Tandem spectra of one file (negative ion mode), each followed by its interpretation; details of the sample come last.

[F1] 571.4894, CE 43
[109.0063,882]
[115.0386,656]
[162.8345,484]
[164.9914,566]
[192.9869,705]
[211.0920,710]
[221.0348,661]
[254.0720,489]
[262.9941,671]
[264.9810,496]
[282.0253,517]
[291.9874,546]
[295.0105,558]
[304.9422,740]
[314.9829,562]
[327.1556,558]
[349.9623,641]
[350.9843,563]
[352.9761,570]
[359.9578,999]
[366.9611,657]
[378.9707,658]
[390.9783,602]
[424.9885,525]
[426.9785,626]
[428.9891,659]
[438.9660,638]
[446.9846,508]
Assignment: Ion formula probably C34H67O6-. Much of the strong signal is not assigned to this ion. Retention time: 15.4 min.

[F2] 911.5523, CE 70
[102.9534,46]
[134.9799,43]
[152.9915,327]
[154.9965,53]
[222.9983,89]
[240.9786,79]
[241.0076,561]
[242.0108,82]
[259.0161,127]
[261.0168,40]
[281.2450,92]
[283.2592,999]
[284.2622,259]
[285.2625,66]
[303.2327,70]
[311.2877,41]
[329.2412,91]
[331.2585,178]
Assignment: Ion formula probably C49H82O13P-. The selected precursor is its M+2 isotope peak. Retention time: 11.5 min.

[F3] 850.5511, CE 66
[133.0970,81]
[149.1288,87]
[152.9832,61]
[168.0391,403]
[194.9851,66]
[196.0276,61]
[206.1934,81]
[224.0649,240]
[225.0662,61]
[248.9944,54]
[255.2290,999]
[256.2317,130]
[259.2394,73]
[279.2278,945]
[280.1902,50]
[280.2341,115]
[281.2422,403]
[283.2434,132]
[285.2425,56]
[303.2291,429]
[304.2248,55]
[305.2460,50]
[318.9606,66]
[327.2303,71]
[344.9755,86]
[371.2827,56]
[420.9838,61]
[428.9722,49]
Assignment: Ion formula probably C47H81NO10P-. A better scan would help confirm this. Much of the strong signal is not assigned to this ion. Retention time: 11.0 min.

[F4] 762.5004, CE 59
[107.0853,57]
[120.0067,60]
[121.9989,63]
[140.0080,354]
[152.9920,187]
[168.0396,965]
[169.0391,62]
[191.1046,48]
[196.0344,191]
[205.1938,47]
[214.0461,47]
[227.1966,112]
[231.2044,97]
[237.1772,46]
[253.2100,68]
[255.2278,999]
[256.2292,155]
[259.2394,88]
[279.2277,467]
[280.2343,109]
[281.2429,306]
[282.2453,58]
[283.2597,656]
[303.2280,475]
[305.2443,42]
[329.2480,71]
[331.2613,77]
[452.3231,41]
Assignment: No confident match or formula. Retention time: 11.0 min.

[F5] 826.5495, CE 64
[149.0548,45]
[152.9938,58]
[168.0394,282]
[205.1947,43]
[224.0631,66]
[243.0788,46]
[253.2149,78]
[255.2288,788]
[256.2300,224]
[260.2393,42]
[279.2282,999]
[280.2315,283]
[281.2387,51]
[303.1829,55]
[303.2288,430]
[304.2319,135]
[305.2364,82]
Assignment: Ion formula C45H81NO10P-; adduct and structure open. Much of the strong signal is not assigned to this ion. Retention time: 10.9 min.

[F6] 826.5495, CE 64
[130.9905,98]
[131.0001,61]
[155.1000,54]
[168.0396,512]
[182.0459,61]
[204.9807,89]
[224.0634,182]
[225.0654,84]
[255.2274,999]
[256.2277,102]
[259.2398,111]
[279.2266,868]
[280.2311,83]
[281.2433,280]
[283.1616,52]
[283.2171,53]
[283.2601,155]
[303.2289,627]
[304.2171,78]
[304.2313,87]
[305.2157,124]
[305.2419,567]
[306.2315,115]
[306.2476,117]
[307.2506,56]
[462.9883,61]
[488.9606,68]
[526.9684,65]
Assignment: Ion formula C45H81NO10P-; adduct and structure open. Retention time: 13.3 min.

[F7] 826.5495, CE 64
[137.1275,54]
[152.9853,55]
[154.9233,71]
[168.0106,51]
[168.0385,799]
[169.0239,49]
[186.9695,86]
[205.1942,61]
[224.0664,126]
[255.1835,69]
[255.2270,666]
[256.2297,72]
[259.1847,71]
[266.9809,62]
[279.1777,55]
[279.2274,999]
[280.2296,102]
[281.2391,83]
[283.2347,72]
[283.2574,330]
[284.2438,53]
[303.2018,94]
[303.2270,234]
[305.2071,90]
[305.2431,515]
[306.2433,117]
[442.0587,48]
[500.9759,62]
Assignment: Ion formula C45H81NO10P-; adduct and structure open. Retention time: 16.2 min.

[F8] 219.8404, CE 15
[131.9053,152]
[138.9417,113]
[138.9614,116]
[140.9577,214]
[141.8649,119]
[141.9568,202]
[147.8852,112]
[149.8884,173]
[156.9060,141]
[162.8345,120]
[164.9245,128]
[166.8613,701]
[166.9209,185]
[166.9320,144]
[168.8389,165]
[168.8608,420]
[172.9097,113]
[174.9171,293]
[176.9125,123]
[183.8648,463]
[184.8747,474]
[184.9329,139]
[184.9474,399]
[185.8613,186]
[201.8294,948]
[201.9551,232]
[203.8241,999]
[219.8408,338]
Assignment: Neutral losses: H2O to 201.8294, HCl to 183.8648. Retention time: 18.3 min.

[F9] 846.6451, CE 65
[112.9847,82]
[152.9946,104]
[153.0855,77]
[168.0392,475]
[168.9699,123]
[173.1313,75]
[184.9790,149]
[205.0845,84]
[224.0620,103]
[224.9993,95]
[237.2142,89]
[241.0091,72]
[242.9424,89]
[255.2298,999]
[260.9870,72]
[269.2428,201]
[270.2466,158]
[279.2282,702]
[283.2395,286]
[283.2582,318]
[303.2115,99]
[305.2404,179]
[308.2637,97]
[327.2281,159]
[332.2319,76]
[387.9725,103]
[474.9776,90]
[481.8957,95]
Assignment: Not annotated. Retention time: 11.2 min.

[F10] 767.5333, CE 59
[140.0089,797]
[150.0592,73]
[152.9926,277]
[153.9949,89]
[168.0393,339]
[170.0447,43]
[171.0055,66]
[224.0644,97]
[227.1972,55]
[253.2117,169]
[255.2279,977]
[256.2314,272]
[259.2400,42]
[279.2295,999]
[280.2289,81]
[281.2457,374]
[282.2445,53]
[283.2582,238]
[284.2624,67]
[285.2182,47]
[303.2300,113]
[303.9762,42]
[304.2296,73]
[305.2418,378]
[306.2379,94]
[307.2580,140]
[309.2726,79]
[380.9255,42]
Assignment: Ion formula probably C43H77NO8P-. The selected precursor is its M+1 isotope peak. Retention time: 11.3 min.

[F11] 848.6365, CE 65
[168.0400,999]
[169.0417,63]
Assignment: Ion formula probably C46H91NO10P-. Retention time: 12.2 min.

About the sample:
Organism: Homo sapiens
Instrument: Agilent 6550 QTOF
Sample: method: RPLC negative mode; material: follicular fluid; clinical group: unexplained infertility; sample source: Follicular fluid; fertility status: UI
Data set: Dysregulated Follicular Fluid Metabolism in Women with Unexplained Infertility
